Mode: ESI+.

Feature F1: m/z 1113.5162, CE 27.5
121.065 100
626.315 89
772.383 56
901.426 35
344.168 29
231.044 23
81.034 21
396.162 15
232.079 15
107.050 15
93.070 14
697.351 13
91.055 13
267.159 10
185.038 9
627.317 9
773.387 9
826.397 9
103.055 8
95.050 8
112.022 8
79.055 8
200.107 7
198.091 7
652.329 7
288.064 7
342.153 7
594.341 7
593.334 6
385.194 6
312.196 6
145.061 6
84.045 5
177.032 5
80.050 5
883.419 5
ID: Fragments with one fitting formula: 145.061 C5H9N2O3+, 121.065 C8H9O+, 107.050 C7H7O+, 103.055 C8H7+, 95.050 C6H7O+, 93.070 C7H9+, 91.055 C7H7+.

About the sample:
Species named by the depositors: Persicaria chinensis
MS platform: Q Exactive
Dataset: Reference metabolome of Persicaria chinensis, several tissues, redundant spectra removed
